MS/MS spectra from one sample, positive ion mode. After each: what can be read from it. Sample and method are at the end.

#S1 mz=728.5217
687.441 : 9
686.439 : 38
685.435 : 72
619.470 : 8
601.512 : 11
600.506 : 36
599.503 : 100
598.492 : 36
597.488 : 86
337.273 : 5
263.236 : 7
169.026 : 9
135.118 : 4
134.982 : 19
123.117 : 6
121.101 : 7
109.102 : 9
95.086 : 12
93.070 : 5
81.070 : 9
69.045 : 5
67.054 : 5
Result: No confident match or formula. RT = 23.0 min

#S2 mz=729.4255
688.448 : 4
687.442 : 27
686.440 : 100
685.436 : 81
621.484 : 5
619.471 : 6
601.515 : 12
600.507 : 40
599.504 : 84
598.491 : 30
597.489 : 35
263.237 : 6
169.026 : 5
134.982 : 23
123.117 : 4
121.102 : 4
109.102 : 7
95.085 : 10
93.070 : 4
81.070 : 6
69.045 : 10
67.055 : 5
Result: Neutral losses: CO2 to 685.436. RT = 23.1 min

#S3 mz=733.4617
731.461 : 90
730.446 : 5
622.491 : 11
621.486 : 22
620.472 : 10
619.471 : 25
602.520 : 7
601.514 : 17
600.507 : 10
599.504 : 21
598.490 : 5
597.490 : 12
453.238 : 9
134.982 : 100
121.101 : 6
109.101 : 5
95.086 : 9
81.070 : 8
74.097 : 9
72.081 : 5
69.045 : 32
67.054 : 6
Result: Not annotated. RT = 23.2 min

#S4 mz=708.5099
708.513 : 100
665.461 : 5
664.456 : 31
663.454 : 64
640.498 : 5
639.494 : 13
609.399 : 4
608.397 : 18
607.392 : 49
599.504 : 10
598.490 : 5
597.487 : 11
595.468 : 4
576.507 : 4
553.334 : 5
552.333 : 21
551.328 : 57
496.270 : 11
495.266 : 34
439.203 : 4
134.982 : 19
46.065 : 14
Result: Neutral losses: C2H7N to 663.454. RT = 23.4 min

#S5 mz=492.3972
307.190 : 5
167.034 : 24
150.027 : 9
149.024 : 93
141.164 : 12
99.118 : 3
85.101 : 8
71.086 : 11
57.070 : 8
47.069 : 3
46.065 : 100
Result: Not annotated. RT = 23.4 min

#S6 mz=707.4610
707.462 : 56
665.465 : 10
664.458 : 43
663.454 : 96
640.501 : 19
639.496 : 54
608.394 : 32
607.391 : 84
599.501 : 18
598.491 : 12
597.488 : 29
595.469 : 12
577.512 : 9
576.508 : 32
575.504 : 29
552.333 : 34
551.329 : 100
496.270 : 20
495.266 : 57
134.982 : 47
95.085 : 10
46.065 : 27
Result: Ion formula probably C38H69NaO8P+. Some main peaks are unassigned, so the spectrum may be mixed. RT = 23.4 min

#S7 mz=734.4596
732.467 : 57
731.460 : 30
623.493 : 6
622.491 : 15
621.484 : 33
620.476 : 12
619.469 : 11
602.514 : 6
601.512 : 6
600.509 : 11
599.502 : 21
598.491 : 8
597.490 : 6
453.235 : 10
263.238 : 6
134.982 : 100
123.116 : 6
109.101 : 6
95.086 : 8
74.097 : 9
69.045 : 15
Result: No confident match or formula. RT = 23.5 min

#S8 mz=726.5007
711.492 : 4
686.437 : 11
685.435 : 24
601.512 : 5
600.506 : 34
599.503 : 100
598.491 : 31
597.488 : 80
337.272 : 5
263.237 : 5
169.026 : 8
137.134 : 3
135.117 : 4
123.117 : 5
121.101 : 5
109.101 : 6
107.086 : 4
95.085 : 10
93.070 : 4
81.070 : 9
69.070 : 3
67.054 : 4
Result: Tentative formulas, best first: C43H68NO8+ (score 0.14, explains 85%). RT = 23.6 min

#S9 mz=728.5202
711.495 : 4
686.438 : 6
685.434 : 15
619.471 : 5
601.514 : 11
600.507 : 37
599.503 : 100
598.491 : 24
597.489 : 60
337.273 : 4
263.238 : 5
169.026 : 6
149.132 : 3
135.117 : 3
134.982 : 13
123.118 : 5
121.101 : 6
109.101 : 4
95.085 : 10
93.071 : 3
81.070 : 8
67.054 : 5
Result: Tentative formulas, best first: C42H70N3O7+ (score 0.14, explains 91%); C40H75NO8P+ (score 0.11, explains 91%). RT = 23.6 min

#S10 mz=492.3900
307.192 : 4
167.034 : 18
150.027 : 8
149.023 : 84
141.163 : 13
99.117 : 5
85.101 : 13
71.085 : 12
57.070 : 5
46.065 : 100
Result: Unassigned. RT = 23.7 min

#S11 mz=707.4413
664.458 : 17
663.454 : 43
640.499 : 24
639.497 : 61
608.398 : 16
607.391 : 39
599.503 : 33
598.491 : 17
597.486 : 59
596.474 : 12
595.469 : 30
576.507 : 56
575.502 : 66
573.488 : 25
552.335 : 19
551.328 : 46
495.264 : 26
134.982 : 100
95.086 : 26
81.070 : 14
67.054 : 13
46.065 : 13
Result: Neutral losses: CO2 to 663.454. RT = 23.7 min

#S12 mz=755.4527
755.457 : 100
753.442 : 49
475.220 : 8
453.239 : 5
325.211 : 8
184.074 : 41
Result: Tentative formulas, best first: C40H68O11P+ (score 0.09, explains 100%). RT = 23.9 min

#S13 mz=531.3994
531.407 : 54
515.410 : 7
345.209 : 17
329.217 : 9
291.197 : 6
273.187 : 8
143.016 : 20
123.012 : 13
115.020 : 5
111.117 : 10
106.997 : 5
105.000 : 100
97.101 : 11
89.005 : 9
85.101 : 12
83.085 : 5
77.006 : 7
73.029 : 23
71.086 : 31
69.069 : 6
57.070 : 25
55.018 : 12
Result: Not annotated. RT = 23.9 min

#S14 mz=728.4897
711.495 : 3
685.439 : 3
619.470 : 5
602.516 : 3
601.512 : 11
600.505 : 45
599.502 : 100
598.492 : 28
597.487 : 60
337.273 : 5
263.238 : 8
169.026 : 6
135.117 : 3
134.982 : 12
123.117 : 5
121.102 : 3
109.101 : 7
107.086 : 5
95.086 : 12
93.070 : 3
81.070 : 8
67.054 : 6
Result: Tentative formulas, best first: C39H71NO9P+ (score 0.60, explains 97%). The first would be C39H70NO9P as [M+H]+. Under C39H71NO9P+: fragment formulas: 619.470 C34H68O7P+, 337.273 C21H37O3+, 263.238 C18H31O+, 169.026 C4H10O5P+, 123.117 C9H15+, 109.101 C8H13+, 107.086 C8H11+, 95.086 C7H11+, 81.070 C6H9+, 67.054 C5H7+. RT = 24.0 min

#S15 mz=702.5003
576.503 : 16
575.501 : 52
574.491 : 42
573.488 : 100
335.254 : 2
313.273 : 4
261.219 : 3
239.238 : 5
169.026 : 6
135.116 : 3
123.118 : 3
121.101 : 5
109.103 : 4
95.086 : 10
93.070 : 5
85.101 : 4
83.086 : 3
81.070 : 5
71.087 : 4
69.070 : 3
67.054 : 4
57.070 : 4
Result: Tentative formulas, best first: C41H68NO8+ (score 0.22, explains 96%). RT = 24.0 min

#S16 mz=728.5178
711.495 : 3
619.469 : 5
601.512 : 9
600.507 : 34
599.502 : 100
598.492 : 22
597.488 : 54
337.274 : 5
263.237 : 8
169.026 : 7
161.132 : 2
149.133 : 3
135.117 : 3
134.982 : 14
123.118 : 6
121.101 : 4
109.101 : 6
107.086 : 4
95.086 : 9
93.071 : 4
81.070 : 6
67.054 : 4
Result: Tentative formulas, best first: C38H76NNaO8P+ (score 0.20, explains 100%). RT = 24.1 min

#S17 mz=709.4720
709.476 : 55 (C38H71NaO8P+ precursor)
707.462 : 100
663.453 : 7
607.386 : 6
600.510 : 13
599.503 : 48 (C37H68NaO4+)
598.491 : 15
597.486 : 42
596.472 : 8
595.472 : 25
576.508 : 5
575.503 : 13
574.496 : 9
573.491 : 16
337.275 : 8
135.117 : 5 (C10H15+)
134.982 : 88 (CH5NaO4P+)
121.101 : 10 (C9H13+)
109.101 : 8 (C8H13+)
95.086 : 16 (C7H11+)
93.070 : 6 (C7H9+)
81.070 : 12 (C6H9+)
Result: Ion formula probably C38H71NaO8P+. A better scan would help confirm this. RT = 24.1 min

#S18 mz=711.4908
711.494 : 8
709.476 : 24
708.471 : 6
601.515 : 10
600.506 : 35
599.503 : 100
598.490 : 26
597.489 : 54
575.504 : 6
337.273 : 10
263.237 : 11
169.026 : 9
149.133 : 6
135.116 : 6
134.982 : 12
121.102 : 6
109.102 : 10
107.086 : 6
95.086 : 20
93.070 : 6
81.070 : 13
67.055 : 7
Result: No confident match or formula. RT = 24.2 min

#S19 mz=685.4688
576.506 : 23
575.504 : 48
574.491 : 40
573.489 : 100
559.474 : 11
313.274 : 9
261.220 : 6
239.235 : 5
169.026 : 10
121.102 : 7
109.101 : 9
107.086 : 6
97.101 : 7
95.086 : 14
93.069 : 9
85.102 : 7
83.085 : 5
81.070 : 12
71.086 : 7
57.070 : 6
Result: Unassigned. RT = 24.2 min

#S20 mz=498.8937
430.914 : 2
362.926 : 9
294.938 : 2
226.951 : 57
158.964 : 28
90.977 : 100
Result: Reads as inorganic or metal-containing ion. RT = 24.4 min

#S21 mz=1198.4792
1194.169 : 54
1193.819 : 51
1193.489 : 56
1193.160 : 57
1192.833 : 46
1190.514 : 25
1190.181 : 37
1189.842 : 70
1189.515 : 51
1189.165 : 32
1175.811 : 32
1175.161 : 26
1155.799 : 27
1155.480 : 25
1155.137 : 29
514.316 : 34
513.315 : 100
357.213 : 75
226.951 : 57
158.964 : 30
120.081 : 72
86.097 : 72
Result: Neutral losses: HNCO to 1155.480. RT = 24.4 min

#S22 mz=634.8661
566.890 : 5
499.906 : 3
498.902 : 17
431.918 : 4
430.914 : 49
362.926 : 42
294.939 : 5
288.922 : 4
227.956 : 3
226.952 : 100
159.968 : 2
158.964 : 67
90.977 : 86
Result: Reads as inorganic or metal-containing ion. RT = 24.4 min

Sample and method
Acquired on: impact II
Run type: blank
Method: reversed-phase, positive mode
Title: MetaboLights MTBLS1572 - GNPS Comparison of Full-Scan, Data-Dependent, and Data-Independent Acquisition Modes in Liquid Chromatography-Mass Spectrometry Based Untargeted Metabolomics.
Keywords: GNPS Metabolomics MetaboLights
